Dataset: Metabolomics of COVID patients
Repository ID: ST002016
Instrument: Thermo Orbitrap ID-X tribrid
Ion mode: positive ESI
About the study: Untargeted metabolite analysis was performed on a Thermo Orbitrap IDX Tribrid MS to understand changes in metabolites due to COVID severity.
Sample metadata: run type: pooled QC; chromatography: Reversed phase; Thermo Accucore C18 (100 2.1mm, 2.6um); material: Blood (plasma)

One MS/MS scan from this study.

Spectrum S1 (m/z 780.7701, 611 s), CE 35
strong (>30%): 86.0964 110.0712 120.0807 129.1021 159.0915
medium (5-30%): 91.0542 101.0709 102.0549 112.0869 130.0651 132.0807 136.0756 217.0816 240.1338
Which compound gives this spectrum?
Fragments with one fitting formula: 159.0915 C10H11N2+, 136.0756 C8H10NO+, 132.0807 C9H10N+, 130.0651 C9H8N+, 129.1021 C6H13N2O+, 120.0807 C8H10N+, 112.0869 C5H10N3+, 110.0712 C5H8N3+, 102.0549 C4H8NO2+, 101.0709 C4H9N2O+, 91.0542 C7H7+, 86.0964 C5H12N+. Commonly read as 159.0915 (tryptophan immonium), 136.0756 (tyrosine immonium), 130.0651 (indole methylene), though other structures fit.
